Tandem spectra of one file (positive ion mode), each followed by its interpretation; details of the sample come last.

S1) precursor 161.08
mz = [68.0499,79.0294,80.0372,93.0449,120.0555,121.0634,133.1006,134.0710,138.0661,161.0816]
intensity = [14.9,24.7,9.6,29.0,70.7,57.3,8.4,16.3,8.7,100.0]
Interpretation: Low-mass fragments fit 134.0710 C7H8N3+, 93.0449 C5H5N2+, 79.0294 C4H3N2+, 68.0499 C4H6N+. Observed at 9.6 min.

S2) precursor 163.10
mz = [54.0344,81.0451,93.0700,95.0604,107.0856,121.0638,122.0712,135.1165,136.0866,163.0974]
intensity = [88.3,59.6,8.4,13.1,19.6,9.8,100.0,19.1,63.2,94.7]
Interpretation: Low-mass fragments fit 107.0856 C8H11+, 93.0700 C7H9+, 81.0451 C4H5N2+, 54.0344 C3H4N+. Observed at 9.6 min.

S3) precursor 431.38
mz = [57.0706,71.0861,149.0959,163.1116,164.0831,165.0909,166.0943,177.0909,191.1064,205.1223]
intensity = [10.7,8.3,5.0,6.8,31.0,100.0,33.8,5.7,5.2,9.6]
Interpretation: Low-mass fragments fit 163.1116 C11H15O+, 149.0959 C10H13O+, 71.0861 C5H11+. Observed at 9.6 min.

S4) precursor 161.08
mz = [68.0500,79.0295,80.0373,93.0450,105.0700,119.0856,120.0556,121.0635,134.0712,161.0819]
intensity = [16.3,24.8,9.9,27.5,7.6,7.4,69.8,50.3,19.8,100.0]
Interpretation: Low-mass fragments fit 93.0450 C5H5N2+, 79.0295 C4H3N2+, 68.0500 C4H6N+. Observed at 9.6 min.

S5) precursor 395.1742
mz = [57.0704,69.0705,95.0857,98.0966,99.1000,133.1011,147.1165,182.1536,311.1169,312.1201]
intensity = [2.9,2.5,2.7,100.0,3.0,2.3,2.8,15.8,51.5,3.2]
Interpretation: Low-mass fragments fit 98.0966 C6H12N+. Observed at 9.6 min.

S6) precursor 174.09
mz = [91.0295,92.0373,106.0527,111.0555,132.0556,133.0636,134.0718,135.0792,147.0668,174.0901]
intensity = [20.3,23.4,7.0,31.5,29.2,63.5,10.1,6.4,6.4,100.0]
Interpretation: Low-mass fragments fit 147.0668 C7H7N4+, 134.0718 C7H8N3+, 132.0556 C7H6N3+. Observed at 9.6 min.

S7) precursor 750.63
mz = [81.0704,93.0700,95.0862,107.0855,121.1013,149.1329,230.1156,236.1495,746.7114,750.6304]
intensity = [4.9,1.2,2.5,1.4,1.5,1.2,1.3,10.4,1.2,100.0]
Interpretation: Low-mass fragments fit 149.1329 C11H17+, 107.0855 C8H11+, 95.0862 C7H11+, 93.0700 C7H9+, 81.0704 C6H9+. Observed at 9.6 min.

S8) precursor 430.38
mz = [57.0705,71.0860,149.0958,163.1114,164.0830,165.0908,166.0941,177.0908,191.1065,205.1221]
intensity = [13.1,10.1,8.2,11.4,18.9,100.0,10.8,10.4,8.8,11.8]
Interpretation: Low-mass fragments fit 71.0860 C5H11+, 57.0705 C4H9+. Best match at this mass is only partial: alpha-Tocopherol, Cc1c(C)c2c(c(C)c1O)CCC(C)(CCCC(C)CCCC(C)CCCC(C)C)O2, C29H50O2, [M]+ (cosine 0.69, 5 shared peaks). Observed at 9.7 min.

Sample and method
Source: Euphorbiaceae
Acquired on: Q-Exactive Plus
Preparation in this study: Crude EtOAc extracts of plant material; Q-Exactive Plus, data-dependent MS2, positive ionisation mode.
Method: Q-Exactive Plus, ddMS2, positive mode
Extract: ethyl acetate
Material: plant crude extract
Setting: New Caledonia
Data set: New Caledonian Euphorbiaceae part1
Accession: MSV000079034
